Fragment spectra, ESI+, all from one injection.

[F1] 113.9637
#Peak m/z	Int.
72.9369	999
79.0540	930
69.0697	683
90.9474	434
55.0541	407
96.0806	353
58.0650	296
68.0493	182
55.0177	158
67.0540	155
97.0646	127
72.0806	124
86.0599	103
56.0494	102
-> No confident formula. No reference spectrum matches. Retention 9.4 min.

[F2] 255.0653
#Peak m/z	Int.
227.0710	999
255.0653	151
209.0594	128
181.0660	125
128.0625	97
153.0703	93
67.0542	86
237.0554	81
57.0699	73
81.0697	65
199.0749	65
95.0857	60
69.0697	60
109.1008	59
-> C15H11O4+; most likely C15H10O4 as [M+H]+. No structure assigned. Retention 9.5 min.

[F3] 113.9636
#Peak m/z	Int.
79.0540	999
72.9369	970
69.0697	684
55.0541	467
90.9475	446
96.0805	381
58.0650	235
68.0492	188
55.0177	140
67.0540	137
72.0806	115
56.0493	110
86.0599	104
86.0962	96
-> No confident formula. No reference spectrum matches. Retention 9.5 min.

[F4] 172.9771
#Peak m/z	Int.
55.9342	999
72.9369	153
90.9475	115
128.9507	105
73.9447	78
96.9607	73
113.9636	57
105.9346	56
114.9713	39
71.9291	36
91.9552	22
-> Likely inorganic or metal-containing ion. Estimated probability 0.80. Retention 9.5 min.

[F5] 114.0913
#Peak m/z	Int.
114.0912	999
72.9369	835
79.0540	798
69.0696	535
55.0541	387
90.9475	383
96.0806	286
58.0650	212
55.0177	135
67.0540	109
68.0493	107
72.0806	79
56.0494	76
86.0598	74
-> C6H12NO+; most likely C6H11NO as [M+H]+. No structure assigned. Estimated probability 0.79. Retention 9.5 min.
Peak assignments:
  114.0912 = precursor
  96.0806 = C6H10N+
  86.0598 = C4H8NO+
  79.0540 = C6H7+
  72.0806 = C4H10N+
  69.0696 = C5H9+
  68.0493 = C4H6N+
  67.0540 = C5H7+
  58.0650 = C3H8N+
  56.0494 = C3H6N+
  55.0541 = C4H7+
  55.0177 = C3H3O+
Possible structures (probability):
  Caprolactam, OC1=NCCCCC1 as [M+H]+ 12%
  Aminocaproic acid, NCCCCCC(=O)O as [M+H-H2O]+ 4%
  Leucine, CC(C)CC(N)C(=O)O as [M+H-H2O]+ 4%
  3-iminohexan-2-one, CCCC(=N)C(C)=O as [M+H]+ 3%
  other 77%

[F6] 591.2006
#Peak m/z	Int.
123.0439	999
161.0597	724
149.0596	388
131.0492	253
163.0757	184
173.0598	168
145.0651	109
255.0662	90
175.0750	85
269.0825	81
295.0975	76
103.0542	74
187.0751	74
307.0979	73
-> By mass alone: 123.0439 C7H7O2+, 103.0542 C8H7+. No confident formula. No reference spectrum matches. Retention 9.5 min.

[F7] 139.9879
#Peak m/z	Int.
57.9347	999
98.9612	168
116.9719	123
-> Likely inorganic or metal-containing ion. Estimated probability 0.80. Retention 9.5 min.

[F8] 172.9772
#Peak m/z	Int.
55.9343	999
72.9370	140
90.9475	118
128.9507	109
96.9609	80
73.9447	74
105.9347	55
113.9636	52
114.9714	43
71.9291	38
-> Likely inorganic or metal-containing ion. Estimated probability 0.80. Retention 9.5 min.

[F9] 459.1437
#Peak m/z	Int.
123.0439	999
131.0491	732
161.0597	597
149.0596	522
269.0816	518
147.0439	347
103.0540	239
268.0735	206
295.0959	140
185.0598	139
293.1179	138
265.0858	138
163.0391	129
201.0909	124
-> Ion formula probably C27H23O7+. Estimated probability 0.78. Retention 9.5 min.
Peak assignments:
  295.0959 = C18H15O4+
  293.1179 = C19H17O3+
  268.0735 = C16H12O4+•
  265.0858 = C17H13O3+
  201.0909 = C13H13O2+
  185.0598 = C12H9O2+
  163.0391 = C9H7O3+
  161.0597 = C10H9O2+
  149.0596 = C9H9O2+
  147.0439 = C9H7O2+
  131.0491 = C9H7O+
  123.0439 = C7H7O2+
  103.0540 = C8H7+

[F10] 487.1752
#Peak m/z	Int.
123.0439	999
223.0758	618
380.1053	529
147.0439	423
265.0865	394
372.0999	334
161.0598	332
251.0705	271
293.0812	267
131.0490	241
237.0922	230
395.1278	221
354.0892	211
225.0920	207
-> Ion formula probably C29H27O7+. Estimated probability 0.60. Retention 9.5 min.
Peak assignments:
  395.1278 = C26H19O4+
  372.0999 = C23H16O5+•
  354.0892 = C23H14O4+•
  293.0812 = C18H13O4+
  265.0865 = C17H13O3+
  251.0705 = C16H11O3+
  223.0758 = C15H11O2+
  161.0598 = C10H9O2+
  147.0439 = C9H7O2+
  131.0490 = C9H7O+
  123.0439 = C7H7O2+

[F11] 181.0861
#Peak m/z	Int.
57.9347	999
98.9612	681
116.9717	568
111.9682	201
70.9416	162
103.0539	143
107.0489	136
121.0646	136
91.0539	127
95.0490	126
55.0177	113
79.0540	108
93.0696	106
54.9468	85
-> C10H13O3+; most likely C10H12O3 as [M+H]+. No structure assigned. Much of the strong signal is not assigned to this ion. Retention 9.5 min.

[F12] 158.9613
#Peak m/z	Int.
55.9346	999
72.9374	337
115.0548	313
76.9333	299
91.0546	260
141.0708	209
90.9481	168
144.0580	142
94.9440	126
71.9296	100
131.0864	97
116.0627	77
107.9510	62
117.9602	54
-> Likely inorganic or metal-containing ion. Estimated probability 0.80. Retention 9.5 min.

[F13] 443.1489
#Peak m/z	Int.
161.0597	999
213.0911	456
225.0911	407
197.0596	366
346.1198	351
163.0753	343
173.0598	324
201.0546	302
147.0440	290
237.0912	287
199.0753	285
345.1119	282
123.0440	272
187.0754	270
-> C27H23O6+; most likely C27H22O6 as [M+H]+. No structure assigned. Class: 2-arylbenzofuran flavonoids. Estimated probability 0.84. Retention 9.5 min.
Peak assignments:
  346.1198 = C22H18O4+•
  345.1119 = C22H17O4+
  237.0912 = C16H13O2+
  225.0911 = C15H13O2+
  213.0911 = C14H13O2+
  201.0546 = C12H9O3+
  199.0753 = C13H11O2+
  197.0596 = C13H9O2+
  187.0754 = C12H11O2+
  173.0598 = C11H9O2+
  163.0753 = C10H11O2+
  161.0597 = C10H9O2+
  147.0440 = C9H7O2+
  123.0440 = C7H7O2+
Possible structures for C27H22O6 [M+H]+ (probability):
  Mulberrofuran H, CC12C=C(c3c(O)cc(-c4cc5ccc(O)cc5o4)cc3O)CC(C1)c1ccc(O)cc1O2 49%
  other 51%

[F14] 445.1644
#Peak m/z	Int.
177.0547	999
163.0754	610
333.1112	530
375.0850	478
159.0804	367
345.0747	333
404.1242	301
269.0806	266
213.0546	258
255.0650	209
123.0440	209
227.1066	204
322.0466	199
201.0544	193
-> Ion formula probably C27H25O6+. Estimated probability 0.63. Retention 9.6 min.
Peak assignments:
  404.1242 = C24H20O6+•
  375.0850 = C22H15O6+
  345.0747 = C21H13O5+
  333.1112 = C21H17O4+
  322.0466 = C18H10O6+•
  269.0806 = C16H13O4+
  255.0650 = C15H11O4+
  227.1066 = C15H15O2+
  213.0546 = C13H9O3+
  201.0544 = C12H9O3+
  177.0547 = C10H9O3+
  163.0754 = C10H11O2+
  159.0804 = C11H11O+
  123.0440 = C7H7O2+

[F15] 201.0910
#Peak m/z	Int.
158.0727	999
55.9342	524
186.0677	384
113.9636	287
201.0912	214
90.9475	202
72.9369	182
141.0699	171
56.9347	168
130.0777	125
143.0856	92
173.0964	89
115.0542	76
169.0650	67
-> Ion formula probably C13H13O2+. Estimated probability 0.81. Retention 9.6 min.
Peak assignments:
  201.0912 = precursor
  186.0677 = C12H10O2+•
  173.0964 = C12H13O+
  169.0650 = C12H9O+
  158.0727 = C11H10O+•
  143.0856 = C11H11+
  141.0699 = C11H9+
  130.0777 = C10H10+•
  115.0542 = C9H7+

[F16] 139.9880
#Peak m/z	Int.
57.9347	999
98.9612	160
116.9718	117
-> Likely inorganic or metal-containing ion. Estimated probability 0.80. Retention 9.6 min.

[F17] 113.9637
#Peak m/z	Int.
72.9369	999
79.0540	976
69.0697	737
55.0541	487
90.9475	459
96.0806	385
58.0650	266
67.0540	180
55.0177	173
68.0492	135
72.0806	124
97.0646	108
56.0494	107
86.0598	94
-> No confident formula. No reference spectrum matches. Retention 9.6 min.

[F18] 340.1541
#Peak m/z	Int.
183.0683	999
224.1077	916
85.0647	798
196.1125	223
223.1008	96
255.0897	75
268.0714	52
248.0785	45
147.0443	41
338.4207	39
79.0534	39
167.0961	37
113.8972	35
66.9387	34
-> Ion formula probably C20H22NO4+. Estimated probability 0.51. Retention 9.6 min.
Peak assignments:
  224.1077 = C15H14NO+
  196.1125 = C14H14N+
  183.0683 = C12H9NO+•
  147.0443 = C9H7O2+
  85.0647 = C5H9O+

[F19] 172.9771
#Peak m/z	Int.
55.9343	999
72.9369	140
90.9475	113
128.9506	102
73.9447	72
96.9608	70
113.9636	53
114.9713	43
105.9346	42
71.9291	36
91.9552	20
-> Likely inorganic or metal-containing ion. Estimated probability 0.80. Retention 9.6 min.

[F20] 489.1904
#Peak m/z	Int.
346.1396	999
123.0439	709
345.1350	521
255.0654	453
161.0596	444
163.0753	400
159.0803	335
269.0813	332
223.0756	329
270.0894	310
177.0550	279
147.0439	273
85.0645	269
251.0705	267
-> By mass alone: 123.0439 C7H7O2+, 85.0645 C5H9O+. No confident formula. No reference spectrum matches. Retention 9.6 min.

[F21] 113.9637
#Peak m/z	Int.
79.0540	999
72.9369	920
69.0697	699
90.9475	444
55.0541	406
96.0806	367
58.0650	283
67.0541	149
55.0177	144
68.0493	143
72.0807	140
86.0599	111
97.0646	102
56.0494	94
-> No confident formula. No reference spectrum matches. Retention 9.6 min.

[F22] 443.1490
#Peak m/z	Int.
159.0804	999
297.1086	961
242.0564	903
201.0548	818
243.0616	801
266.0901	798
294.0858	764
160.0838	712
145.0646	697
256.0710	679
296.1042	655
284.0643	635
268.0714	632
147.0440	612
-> Ion formula probably C27H23O6+. This scan alone may not settle the call. Retention 9.7 min.

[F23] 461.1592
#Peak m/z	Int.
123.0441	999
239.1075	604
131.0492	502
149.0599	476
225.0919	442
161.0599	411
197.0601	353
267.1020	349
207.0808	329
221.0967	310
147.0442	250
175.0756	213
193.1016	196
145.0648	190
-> Ion formula probably C27H25O7+. Estimated probability 0.80. Retention 9.7 min.
Peak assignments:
  267.1020 = C17H15O3+
  221.0967 = C16H13O+
  207.0808 = C15H11O+
  197.0601 = C13H9O2+
  193.1016 = C15H13+
  175.0756 = C11H11O2+
  161.0599 = C10H9O2+
  149.0599 = C9H9O2+
  147.0442 = C9H7O2+
  145.0648 = C10H9O+
  131.0492 = C9H7O+
  123.0441 = C7H7O2+

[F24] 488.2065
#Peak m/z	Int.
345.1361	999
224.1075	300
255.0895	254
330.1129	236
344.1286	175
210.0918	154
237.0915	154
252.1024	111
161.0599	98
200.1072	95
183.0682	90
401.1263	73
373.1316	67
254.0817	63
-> Ion formula probably C29H30NO6+. Estimated probability 0.63. Retention 9.7 min.
Peak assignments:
  345.1361 = C22H19NO3+•
  344.1286 = C22H18NO3+
  330.1129 = C21H16NO3+
  255.0895 = C15H13NO3+•
  254.0817 = C15H12NO3+
  252.1024 = C16H14NO2+
  237.0915 = C16H13O2+
  224.1075 = C15H14NO+
  210.0918 = C14H12NO+
  200.1072 = C13H14NO+
  161.0599 = C10H9O2+

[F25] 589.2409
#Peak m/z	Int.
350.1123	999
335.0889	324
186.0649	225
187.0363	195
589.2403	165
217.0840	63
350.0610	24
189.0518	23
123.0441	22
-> C32H38NaO9+; most likely C32H38O9 as [M+Na]+. No structure assigned. Estimated probability 0.83. Retention 9.7 min.
Peak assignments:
  589.2403 = precursor
  350.1123 = C19H19NaO5+•
  335.0889 = C18H16NaO5+
  217.0840 = C11H14NaO3+
  187.0363 = C9H8NaO3+
  186.0649 = C10H11NaO2+•

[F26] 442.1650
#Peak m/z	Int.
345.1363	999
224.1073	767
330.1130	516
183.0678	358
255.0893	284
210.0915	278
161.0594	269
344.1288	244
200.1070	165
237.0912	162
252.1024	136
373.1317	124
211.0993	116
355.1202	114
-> Candidate ion formulas, none certain: C19H28N3O7S+ (97% of fragment height). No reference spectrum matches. Retention 9.7 min.

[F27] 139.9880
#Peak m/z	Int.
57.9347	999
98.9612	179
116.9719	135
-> Likely inorganic or metal-containing ion. Estimated probability 0.80. Retention 9.7 min.

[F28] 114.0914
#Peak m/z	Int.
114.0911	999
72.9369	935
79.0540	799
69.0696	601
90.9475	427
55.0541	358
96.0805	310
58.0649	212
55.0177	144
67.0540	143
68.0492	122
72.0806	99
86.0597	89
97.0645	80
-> C6H12NO+; most likely C6H11NO as [M+H]+. No structure assigned. Estimated probability 0.79. Retention 9.7 min.
Peak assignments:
  114.0911 = precursor
  97.0645 = C6H9O+
  96.0805 = C6H10N+
  86.0597 = C4H8NO+
  79.0540 = C6H7+
  72.0806 = C4H10N+
  69.0696 = C5H9+
  68.0492 = C4H6N+
  67.0540 = C5H7+
  58.0649 = C3H8N+
  55.0541 = C4H7+
  55.0177 = C3H3O+
Possible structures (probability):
  Caprolactam, OC1=NCCCCC1 as [M+H]+ 12%
  Aminocaproic acid, NCCCCCC(=O)O as [M+H-H2O]+ 4%
  Leucine, CC(C)CC(N)C(=O)O as [M+H-H2O]+ 4%
  3-iminohexan-2-one, CCCC(=N)C(C)=O as [M+H]+ 3%
  other 77%

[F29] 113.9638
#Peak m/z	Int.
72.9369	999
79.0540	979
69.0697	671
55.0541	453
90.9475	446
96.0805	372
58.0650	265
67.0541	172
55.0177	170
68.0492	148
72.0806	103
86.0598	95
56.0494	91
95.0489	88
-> No confident formula. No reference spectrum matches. Retention 9.7 min.

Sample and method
Sample origin: Piper
Acquired on: Orbitrap ID-X
Preparation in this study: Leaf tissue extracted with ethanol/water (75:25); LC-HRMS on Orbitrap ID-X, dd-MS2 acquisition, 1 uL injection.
Extract: ethanol/water 75:25
Material: leaf
Method: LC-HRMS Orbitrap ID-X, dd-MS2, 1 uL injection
Data set: Piper Plants LC-HRMS Screening
Repository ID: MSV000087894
